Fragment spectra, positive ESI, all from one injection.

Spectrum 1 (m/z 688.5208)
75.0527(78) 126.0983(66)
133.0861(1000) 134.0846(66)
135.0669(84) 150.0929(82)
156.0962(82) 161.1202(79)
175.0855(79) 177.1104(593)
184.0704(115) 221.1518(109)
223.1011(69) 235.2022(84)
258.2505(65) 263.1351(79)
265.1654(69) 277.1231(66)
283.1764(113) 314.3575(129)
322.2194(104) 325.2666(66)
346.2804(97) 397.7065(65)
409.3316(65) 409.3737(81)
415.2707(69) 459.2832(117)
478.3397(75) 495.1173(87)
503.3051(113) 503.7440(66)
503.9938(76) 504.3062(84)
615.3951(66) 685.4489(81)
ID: C34H74NO12+; most likely C34H70O12 as [M+NH4]+. No structure assigned. This scan alone may not settle the call. It comes off at 6.7 min.
Fragment ions: 503.3051 C22H47O12+ | 283.1764 C12H27O7+ | 265.1654 C12H25O6+ | 133.0861 C6H13O3+
Possible structures for C34H70O12 [M+NH4]+ (probability): CCCCCCCCCCCCOCCOCCOCCOCCOCCOCCOCCOCCOCCOCCOCCO: 0.12 | CCCCCCCCCOCCOCCOCCOCCOCCOCCOCCOCCOCCOCCOCCOCCC: 0.03 | something else: 0.85

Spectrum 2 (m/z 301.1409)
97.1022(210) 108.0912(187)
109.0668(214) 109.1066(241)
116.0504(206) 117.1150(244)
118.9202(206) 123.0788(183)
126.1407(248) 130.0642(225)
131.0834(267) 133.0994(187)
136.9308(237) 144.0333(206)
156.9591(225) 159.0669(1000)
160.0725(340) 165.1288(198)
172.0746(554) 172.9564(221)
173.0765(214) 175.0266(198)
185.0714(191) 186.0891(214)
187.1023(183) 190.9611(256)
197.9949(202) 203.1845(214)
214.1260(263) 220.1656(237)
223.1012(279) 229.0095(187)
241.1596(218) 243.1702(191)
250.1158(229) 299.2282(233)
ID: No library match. No confident formula. Fragments with one fitting formula: 130.0642 C9H8N+. Commonly read as 130.0642 (indole methylene), though other structures fit. It comes off at 6.6 min.

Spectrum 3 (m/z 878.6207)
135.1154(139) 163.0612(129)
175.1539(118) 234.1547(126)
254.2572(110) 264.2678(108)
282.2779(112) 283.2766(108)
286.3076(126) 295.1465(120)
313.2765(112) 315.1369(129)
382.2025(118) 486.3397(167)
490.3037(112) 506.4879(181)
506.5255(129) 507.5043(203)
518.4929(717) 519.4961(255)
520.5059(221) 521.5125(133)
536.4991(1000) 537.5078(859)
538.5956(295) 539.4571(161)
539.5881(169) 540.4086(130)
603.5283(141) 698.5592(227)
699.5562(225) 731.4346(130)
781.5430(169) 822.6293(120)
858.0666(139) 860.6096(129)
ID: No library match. No confident formula. Mass differences fit H2O to 860.6096, C6H12O6 to 698.5592. It comes off at 9.1 min.

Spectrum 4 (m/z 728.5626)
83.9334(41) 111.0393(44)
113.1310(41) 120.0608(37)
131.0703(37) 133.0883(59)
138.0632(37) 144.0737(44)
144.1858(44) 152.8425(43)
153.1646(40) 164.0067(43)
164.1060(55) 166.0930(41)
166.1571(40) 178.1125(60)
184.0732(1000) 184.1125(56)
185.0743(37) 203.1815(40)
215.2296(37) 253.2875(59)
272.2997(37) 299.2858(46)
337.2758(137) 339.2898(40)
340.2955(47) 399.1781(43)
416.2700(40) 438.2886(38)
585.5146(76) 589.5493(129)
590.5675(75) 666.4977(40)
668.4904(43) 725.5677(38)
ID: The ion is C41H79NO7P+. Class: Glycerophospholipids. This scan alone may not settle the call. It comes off at 8.5 min.
Fragment ions: 339.2898 C21H39O3+ | 253.2875 C18H37+ | 184.1125 C13H14N+ | 184.0732 C5H15NO4P+ | 164.1060 C10H14NO+

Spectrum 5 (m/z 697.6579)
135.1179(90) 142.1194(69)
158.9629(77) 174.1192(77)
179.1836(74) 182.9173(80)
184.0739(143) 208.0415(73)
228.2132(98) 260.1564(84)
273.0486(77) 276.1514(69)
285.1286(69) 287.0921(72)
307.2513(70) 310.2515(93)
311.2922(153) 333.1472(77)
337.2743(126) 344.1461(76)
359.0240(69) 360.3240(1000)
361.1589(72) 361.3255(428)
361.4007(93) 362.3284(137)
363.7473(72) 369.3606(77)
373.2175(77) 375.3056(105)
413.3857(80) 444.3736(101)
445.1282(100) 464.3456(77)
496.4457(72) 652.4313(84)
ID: Ion formula probably C44H86N2NaO2+. Another ion of the same compound would help confirm this. It comes off at 9.1 min.
Fragment ions: 496.4457 C32H59NNaO+ | 413.3857 C26H50N2Na+ | 311.2922 C20H39O2+

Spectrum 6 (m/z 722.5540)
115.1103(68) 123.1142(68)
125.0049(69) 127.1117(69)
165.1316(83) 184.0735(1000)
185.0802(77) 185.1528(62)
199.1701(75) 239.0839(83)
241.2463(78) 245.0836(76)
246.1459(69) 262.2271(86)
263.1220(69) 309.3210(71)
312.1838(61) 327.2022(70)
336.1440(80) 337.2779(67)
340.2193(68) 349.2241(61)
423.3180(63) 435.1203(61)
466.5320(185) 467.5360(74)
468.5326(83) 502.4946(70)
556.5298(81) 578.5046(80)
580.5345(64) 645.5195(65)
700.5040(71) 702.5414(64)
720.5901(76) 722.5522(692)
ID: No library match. Tentative formulas, best first: C42H76NO8+ (70% of fragment height). It comes off at 9.9 min.

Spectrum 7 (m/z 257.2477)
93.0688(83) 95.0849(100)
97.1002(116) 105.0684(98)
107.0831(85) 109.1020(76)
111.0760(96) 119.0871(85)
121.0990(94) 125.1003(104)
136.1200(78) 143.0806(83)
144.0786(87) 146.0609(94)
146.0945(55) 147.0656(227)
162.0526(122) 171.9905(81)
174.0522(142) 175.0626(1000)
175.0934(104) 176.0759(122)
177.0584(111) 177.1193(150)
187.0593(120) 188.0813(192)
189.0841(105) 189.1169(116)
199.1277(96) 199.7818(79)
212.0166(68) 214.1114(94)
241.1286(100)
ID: Ion formula probably C16H33O2+. Some main peaks are unassigned, so the spectrum may be mixed. It comes off at 8.1 min.

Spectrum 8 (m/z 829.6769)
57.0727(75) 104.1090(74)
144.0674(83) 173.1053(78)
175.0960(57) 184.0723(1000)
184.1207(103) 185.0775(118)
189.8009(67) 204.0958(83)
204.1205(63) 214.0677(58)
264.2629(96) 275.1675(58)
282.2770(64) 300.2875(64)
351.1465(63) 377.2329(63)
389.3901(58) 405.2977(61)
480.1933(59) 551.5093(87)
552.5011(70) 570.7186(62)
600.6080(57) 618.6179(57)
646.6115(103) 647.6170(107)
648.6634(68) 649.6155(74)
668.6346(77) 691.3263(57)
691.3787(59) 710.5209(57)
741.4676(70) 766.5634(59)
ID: Ion formula probably C47H94N2O7P+. It comes off at 7.4 min.
Fragment ions: 668.6346 C45H82NO2+ | 648.6634 C43H86NO2+ | 647.6170 C38H84N2O3P+ | 646.6115 C42H80NO3+ | 618.6179 C41H80NO2+ | 600.6080 C41H78NO+ | 300.2875 C18H38NO2+ | 282.2770 C18H36NO+ | 184.0723 C5H15NO4P+ | 175.0960 C8H15O4+

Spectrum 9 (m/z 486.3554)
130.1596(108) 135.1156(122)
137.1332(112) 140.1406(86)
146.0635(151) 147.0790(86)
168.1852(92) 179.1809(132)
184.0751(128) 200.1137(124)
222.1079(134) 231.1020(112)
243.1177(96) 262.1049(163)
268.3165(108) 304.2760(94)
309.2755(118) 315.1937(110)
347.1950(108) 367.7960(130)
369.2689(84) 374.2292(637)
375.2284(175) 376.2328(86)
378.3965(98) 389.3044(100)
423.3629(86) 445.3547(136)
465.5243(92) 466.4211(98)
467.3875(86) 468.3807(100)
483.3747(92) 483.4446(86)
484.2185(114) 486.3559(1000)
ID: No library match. No confident formula. Fragments with one fitting formula: 137.1332 C10H17+, 130.1596 C8H20N+. It comes off at 9.1 min.

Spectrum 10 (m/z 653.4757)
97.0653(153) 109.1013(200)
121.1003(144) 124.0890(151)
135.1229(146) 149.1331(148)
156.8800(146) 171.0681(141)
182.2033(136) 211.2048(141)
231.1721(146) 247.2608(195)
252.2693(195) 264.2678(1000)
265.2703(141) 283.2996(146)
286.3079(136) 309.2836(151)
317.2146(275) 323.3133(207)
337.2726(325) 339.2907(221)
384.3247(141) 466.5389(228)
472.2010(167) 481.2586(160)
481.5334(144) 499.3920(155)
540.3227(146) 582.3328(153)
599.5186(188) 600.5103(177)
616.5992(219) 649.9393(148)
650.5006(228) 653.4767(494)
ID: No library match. No confident formula. Fragments with one fitting formula: 149.1331 C11H17+, 121.1003 C9H13+, 109.1013 C8H13+, 97.0653 C6H9O+. It comes off at 10.0 min.

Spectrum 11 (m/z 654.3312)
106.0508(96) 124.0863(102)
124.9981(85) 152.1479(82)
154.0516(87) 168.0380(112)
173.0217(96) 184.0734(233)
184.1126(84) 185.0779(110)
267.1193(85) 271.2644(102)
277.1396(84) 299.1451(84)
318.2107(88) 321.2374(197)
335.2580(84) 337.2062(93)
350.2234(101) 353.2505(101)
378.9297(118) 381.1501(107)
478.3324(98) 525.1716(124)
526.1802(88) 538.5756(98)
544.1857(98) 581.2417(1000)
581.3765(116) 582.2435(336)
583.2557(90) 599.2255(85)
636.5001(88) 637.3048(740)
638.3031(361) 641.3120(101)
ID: Ion formula probably C33H54NO8P2+. The call may need more than this one scan. It comes off at 7.5 min.
Fragment ions: 638.3031 C32H50NO8P2+ loss of CH4 | 637.3048 C33H51O8P2+ loss of NH3 | 583.2557 C29H45O8P2+ loss of C4H9N | 581.2417 C29H43O8P2+ loss of C4H11N | 478.3324 C31H44NO3+ | 335.2580 C21H35O3+ | 271.2644 C17H35O2+ | 184.1126 C13H14N+ | 184.0734 C5H15NO4P+

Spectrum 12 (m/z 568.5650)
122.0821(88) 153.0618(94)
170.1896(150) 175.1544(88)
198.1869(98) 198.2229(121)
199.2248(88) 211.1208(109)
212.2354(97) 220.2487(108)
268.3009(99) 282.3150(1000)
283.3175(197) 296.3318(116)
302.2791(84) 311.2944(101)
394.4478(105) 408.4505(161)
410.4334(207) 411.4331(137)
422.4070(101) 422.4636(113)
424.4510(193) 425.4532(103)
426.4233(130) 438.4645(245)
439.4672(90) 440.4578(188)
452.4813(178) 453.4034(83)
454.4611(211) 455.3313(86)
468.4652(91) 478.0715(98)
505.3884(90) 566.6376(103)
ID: Ion formula probably C36H74NO3+. It comes off at 9.7 min.
Fragment ions: 454.4611 C29H60NO2+ | 452.4813 C30H62NO+ | 438.4645 C29H60NO+ | 424.4510 C28H58NO+ | 410.4334 C27H56NO+ | 311.2944 C20H39O2+ | 296.3318 C20H42N+ | 282.3150 C19H40N+ | 268.3009 C18H38N+ | 170.1896 C11H24N+

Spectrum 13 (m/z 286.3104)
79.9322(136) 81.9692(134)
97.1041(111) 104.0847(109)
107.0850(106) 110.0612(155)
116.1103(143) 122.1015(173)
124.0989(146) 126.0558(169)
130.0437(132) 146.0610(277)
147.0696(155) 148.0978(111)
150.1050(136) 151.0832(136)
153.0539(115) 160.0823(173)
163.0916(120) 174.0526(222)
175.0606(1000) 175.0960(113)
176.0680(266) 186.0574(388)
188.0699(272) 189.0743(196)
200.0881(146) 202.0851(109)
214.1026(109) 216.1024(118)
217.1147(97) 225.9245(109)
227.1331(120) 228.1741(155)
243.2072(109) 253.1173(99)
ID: Ion formula probably C18H40NO+. Some main peaks are unassigned, so the spectrum may be mixed. It comes off at 9.5 min.

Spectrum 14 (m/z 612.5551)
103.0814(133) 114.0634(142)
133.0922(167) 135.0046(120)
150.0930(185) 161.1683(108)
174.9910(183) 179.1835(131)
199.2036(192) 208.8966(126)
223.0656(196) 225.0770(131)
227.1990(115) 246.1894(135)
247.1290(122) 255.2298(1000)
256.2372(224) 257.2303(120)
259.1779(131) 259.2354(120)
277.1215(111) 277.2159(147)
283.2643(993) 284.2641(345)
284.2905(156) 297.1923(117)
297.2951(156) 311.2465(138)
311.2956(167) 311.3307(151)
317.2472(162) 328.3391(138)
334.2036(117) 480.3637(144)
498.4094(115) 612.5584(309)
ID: Ion formula probably C37H74NO5+. It comes off at 9.6 min.

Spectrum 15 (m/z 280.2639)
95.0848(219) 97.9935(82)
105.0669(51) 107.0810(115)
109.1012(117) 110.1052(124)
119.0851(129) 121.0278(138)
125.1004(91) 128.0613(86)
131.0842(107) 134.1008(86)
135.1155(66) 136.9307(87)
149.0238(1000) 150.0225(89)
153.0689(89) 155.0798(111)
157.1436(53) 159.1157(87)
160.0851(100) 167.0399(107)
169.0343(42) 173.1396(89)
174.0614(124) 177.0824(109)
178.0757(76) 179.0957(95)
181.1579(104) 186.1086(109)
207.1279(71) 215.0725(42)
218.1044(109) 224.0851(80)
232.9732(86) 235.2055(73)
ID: Ion formula probably C18H34NO+. Some main peaks are unassigned, so the spectrum may be mixed. It comes off at 7.3 min.

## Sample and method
Organism listed for the study: Pseudomonas aeruginosa group
Instrument: maXis
Sample: setting: pH 7.5; health: cystic fibrosis; material: sputum culture in artificial CF medium
Title: WinCF pH Experiments
